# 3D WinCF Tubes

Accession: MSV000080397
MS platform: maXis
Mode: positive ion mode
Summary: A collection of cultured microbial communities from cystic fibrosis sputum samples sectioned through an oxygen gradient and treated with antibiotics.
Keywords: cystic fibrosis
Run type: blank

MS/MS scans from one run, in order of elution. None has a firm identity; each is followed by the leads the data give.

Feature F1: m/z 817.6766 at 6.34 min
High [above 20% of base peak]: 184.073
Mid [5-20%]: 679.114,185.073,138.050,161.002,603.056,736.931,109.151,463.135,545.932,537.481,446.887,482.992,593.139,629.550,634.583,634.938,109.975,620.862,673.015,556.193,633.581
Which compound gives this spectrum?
Tentative composition C46H94N2O7P+. A better scan would help confirm this. Some main peaks are unassigned, so the spectrum may be mixed.

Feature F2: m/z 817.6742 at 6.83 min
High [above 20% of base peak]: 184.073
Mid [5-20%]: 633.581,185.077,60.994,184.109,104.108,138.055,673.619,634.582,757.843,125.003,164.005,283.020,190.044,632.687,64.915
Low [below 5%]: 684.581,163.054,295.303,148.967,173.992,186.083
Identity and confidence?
Tentative composition C46H94N2O7P+. Estimated probability 0.57.

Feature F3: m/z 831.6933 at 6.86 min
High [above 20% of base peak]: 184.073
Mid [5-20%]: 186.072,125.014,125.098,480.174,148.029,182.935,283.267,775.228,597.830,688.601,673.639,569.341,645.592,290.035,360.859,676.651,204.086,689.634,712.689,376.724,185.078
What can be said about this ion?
Tentatively the lipid SM 42:0;O4 (C47H97N2O8P, [M+H-H2O]+). Estimated probability 0.57.

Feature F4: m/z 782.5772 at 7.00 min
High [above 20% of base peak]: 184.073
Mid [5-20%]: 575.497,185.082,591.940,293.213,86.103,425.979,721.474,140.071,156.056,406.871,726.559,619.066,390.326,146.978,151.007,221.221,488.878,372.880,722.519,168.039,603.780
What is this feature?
Small ions: 168.039 C6H6N3O3+, 140.071 C7H10NO2+. No confident formula. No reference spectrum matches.

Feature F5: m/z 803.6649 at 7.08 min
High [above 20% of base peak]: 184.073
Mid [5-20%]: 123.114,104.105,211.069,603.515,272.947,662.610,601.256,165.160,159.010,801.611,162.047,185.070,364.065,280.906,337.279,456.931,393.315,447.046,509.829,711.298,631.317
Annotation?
Tentatively the lipid SM 40:1;O3 (C45H91N2O7P, [M+H]+). Estimated probability 0.57.

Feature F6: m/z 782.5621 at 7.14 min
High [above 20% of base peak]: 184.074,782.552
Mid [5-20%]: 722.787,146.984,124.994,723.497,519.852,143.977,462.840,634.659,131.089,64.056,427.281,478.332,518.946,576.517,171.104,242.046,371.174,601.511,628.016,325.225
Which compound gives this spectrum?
Probably PC 36:4, C44H80NO8P, as [M+H]+. A better scan would help confirm this. Estimated probability 0.79.

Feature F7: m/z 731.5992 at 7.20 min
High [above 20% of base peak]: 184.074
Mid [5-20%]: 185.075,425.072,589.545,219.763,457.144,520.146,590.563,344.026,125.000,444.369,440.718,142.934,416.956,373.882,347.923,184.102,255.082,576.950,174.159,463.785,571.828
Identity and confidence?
Tentative composition C41H84N2O6P+. A better scan would help confirm this. Estimated probability 0.81.

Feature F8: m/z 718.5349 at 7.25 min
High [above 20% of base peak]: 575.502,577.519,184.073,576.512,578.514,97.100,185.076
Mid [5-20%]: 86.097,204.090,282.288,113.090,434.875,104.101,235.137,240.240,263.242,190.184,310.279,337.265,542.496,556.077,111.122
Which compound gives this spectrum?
Tentative composition C39H77NO8P+. Class: Glycerophospholipids. Estimated probability 0.74.

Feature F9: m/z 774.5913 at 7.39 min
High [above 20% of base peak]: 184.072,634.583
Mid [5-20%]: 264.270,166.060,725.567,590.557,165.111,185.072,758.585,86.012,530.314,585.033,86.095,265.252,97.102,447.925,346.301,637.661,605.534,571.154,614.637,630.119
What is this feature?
Small ions: 97.102 C7H13+, 86.095 C5H12N+. No confident formula. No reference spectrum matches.

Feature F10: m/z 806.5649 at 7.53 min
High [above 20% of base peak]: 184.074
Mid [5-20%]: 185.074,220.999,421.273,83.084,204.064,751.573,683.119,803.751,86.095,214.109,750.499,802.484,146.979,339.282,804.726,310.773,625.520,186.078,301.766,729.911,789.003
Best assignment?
Precursor loses C4H8 to 750.499. Tentatively the lipid PC 38:6 (C46H80NO8P, [M+H]+). Estimated probability 0.57.

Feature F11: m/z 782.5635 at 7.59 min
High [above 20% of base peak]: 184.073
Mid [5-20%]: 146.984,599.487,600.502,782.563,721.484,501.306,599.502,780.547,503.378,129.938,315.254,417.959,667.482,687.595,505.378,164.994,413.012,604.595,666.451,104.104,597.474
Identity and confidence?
Ion C44H81NO8P+, likely [M+H]+ of C44H80NO8P; structure open. Class: Glycerophospholipids. Estimated probability 0.89.

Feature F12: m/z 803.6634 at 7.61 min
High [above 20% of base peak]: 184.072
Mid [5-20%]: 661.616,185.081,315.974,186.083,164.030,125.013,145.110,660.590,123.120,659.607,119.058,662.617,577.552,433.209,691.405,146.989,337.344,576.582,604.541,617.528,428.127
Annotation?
Tentative composition C45H92N2O7P+. Estimated probability 0.57.

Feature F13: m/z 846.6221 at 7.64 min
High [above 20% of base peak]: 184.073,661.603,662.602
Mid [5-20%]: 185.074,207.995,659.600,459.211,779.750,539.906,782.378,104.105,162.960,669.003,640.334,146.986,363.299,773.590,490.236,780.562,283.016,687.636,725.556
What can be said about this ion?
Tentative composition C46H89NO10P+. Estimated probability 0.78.

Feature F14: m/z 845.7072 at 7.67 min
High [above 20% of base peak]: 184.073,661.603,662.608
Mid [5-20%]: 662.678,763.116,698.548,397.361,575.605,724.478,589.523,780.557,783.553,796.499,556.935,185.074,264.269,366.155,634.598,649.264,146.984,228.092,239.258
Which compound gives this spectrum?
Ion C48H98N2O7P+, likely [M+NH4]+ of C48H94NO7P; structure open. Estimated probability 0.74.

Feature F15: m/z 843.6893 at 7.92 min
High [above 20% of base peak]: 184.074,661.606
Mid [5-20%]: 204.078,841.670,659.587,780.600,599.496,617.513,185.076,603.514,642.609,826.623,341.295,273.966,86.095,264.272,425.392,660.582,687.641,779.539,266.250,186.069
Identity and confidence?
Tentatively the lipid PC O-40:3 (C48H92NO7P, [M+NH4]+). A better scan would help confirm this. Estimated probability 0.69.

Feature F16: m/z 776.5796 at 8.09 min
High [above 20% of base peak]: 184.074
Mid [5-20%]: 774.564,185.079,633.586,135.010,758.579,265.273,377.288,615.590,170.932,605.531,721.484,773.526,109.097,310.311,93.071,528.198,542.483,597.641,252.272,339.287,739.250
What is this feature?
Probably PC 34:1;O, C42H82NO9P, as [M+H]+. Estimated probability 0.74.

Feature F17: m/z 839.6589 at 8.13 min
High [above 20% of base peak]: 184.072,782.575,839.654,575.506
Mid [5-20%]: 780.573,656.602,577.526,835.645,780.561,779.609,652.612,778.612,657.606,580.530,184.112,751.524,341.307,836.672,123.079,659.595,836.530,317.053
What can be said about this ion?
Precursor loses C6H12O6 to 659.595. Tentatively the lipid PC O-40:5 (C48H88NO7P, [M+NH4]+). A better scan would help confirm this. Estimated probability 0.62.

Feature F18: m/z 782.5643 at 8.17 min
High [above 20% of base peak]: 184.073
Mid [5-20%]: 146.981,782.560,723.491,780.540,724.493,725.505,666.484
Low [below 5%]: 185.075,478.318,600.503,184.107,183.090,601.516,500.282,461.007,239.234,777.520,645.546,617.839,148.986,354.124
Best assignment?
Precursor loses C3H9N to 723.491. Tentative composition C42H82NNaO8P+. Class: Glycerophospholipids. Estimated probability 0.66.

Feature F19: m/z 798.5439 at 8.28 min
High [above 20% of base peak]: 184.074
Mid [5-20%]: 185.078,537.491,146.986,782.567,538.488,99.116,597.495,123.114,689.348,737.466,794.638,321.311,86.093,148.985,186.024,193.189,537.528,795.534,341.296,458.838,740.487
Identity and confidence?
Small ions: 99.116 C7H15+. No confident formula. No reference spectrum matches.

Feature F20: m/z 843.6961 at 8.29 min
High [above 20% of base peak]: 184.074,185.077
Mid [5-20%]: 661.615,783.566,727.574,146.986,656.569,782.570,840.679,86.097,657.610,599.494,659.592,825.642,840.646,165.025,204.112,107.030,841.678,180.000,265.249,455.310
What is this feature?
Probably PC O-40:3, C48H92NO7P, as [M+NH4]+. Estimated probability 0.74.

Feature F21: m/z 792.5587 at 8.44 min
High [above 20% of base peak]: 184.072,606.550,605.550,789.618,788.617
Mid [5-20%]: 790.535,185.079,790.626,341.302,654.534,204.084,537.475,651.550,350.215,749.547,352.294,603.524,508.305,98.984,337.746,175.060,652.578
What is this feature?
Ion C45H79NO8P+, likely [M+H]+ of C45H78NO8P; structure open. A better scan would help confirm this. Estimated probability 0.71.

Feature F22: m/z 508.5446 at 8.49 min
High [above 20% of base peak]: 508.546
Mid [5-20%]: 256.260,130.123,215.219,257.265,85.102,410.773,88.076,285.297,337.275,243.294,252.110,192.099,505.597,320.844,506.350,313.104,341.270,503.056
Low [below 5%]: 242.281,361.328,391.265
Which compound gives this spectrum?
Tentative composition C34H70NO+.
